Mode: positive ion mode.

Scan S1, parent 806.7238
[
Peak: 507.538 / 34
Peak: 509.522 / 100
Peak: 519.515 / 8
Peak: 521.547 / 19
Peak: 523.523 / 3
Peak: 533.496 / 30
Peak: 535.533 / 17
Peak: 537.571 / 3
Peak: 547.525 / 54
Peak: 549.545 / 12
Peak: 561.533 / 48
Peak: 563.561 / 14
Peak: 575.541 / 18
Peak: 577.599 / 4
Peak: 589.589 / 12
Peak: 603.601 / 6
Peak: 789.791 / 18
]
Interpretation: The ion is C50H96NO6+. This scan alone may not settle the call. Retention 1620 s.

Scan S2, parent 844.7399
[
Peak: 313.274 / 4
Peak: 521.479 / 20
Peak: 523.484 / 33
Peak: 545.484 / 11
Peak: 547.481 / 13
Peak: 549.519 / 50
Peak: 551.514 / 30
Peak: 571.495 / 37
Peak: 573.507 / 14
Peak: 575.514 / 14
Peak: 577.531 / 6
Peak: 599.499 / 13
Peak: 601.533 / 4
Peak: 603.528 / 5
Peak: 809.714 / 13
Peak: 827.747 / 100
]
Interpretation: The ion is C53H98NO6+. Retention 1621 s.

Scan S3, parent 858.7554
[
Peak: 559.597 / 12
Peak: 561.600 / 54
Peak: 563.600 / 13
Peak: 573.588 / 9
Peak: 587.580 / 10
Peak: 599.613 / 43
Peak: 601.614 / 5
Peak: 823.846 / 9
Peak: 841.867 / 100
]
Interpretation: Ion formula probably C54H100NO6+. Likely class: Glycerolipids. This scan alone may not settle the call. Retention 1622 s.
Assigned peaks: 561.600 C39H77O+ | 587.580 C40H75O2+ | 599.613 C42H79O+

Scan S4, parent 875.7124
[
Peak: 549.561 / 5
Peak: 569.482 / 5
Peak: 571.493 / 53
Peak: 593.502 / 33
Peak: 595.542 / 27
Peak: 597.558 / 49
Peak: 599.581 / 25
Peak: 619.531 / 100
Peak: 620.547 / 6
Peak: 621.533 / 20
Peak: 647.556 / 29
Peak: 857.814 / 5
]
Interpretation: Likely formula C55H96O6 ([M+Na]+, ion C55H96NaO6+). This scan alone may not settle the call. Retention 1624 s.
Assigned peaks: 549.561 C37H73O2+ | 571.493 C34H67O6+ | 595.542 C39H72NaO2+ | 597.558 C39H74NaO2+

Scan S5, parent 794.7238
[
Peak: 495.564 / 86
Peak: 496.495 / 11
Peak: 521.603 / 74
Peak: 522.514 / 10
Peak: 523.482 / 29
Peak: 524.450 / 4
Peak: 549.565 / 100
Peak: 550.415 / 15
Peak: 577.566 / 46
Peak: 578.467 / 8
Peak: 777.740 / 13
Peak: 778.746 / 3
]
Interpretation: Ion formula probably C49H96NO6+. Retention 1626 s.

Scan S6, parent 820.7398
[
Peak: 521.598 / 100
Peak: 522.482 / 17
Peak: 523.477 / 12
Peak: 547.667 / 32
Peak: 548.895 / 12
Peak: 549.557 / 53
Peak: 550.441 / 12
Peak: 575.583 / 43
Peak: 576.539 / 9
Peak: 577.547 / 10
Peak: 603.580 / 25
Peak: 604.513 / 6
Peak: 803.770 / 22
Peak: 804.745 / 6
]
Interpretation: Ion formula probably C51H98NO6+. Retention 1626 s.

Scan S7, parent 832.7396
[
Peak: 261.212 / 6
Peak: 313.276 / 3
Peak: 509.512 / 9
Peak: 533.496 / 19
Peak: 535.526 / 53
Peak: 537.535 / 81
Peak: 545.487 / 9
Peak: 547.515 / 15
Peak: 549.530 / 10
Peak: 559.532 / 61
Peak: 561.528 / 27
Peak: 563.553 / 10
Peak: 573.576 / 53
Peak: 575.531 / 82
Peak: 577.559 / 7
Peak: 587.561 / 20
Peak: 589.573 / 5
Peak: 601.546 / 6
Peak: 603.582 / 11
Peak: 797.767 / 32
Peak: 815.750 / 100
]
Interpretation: Ion formula probably C52H98NO6+. Retention 1626 s.

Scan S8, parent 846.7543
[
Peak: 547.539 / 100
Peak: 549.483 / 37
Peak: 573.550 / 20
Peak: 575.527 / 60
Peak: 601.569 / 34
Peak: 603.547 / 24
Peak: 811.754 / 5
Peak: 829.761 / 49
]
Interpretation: Ion formula probably C53H100NO6+. Retention 1630 s.

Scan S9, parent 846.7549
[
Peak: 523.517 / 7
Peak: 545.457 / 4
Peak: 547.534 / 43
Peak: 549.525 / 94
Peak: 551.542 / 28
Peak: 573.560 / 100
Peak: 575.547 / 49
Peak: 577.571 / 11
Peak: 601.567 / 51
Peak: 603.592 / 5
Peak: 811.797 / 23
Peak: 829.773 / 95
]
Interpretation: The ion is C53H100NO6+. This scan alone may not settle the call. Retention 1641 s.
Assigned peaks: 545.457 C35H61O4+ | 549.525 C36H69O3+ | 551.542 C36H71O3+ | 573.560 C39H73O2+

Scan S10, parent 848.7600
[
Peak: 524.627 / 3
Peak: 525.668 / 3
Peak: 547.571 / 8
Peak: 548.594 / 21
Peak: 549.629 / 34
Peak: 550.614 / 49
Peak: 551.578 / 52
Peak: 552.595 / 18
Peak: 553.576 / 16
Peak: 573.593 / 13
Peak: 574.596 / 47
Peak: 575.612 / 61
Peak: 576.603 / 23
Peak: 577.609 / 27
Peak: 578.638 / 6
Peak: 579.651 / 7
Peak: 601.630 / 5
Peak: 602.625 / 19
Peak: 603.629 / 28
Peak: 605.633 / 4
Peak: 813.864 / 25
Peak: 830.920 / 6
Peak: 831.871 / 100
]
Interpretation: Ion formula probably C53H100NO6+. The selected precursor is its M+2 isotope peak. Retention 1641 s.

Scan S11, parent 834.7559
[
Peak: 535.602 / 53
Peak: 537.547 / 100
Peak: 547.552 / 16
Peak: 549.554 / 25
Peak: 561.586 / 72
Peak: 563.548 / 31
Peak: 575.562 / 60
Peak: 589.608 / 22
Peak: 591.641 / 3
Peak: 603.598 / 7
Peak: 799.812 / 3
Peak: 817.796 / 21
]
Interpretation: The ion is C52H100NO6+. This scan alone may not settle the call. Retention 1642 s.

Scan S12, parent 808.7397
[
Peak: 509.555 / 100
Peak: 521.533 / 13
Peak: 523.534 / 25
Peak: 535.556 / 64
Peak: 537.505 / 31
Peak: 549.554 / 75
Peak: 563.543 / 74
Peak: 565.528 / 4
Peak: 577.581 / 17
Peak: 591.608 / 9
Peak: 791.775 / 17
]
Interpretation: Ion formula probably C50H98NO6+. Retention 1643 s.
Assigned peaks: 563.543 C37H71O3+ | 591.608 C40H79O2+

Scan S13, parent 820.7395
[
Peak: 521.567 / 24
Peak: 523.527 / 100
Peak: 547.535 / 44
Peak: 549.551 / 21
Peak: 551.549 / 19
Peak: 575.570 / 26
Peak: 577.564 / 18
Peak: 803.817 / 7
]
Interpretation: The ion is C51H98NO6+. This scan alone may not settle the call. Retention 1645 s.

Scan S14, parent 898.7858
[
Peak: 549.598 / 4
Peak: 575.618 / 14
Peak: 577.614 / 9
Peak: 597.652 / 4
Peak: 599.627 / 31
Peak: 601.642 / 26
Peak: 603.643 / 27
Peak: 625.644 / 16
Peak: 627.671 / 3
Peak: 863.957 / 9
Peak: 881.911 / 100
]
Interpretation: Ion formula probably C57H104NO6+. Some main peaks are unassigned, so the spectrum may be mixed. Retention 1649 s.

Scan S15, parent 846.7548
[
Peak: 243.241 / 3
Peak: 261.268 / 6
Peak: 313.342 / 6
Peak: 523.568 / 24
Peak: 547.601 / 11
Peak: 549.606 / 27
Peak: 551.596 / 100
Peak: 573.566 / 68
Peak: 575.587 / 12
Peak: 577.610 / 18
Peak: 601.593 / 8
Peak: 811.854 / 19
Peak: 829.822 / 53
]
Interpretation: The ion is C53H100NO6+. This scan alone may not settle the call. Retention 1649 s.

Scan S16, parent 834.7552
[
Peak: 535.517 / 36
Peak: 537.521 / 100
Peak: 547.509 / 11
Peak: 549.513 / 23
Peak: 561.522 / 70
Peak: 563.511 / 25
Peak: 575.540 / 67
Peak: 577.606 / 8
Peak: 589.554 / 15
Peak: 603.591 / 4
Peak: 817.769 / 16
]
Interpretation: Ion formula probably C52H100NO6+. Retention 1650 s.

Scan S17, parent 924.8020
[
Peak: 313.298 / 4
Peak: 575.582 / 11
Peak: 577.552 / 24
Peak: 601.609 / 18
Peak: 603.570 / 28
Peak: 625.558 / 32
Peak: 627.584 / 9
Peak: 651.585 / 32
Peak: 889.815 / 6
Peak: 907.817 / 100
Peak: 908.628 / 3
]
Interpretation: Ion formula probably C59H106NO6+. Retention 1653 s.

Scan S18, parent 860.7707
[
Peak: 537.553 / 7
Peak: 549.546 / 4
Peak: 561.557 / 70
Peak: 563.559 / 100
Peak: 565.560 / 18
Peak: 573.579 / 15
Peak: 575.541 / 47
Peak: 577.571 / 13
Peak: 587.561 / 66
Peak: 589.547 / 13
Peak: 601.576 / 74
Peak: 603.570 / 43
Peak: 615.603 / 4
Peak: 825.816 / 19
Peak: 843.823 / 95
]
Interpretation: Ion formula probably C54H102NO6+. Retention 1655 s.

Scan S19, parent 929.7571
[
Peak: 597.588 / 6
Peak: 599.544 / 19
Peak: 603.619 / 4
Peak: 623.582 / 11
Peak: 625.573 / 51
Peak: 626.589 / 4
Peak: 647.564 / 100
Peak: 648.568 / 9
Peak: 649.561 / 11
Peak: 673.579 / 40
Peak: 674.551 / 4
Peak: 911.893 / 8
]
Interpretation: Likely formula C59H102O6 ([M+Na]+, ion C59H102NaO6+). This scan alone may not settle the call. Retention 1655 s.
Assigned peaks: 625.573 C46H73+ | 647.564 C41H75O5+ | 673.579 C43H77O5+

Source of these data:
Source: Homo sapiens
Acquired on: LTQ Velos ETD
Study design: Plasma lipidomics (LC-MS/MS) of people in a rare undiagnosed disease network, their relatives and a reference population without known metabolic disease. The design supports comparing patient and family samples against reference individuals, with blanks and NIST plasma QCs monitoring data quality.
Clinical group: reference population, no known metabolic disease
Material: blood plasma
Method: LC-MS/MS lipidomics positive mode
Study: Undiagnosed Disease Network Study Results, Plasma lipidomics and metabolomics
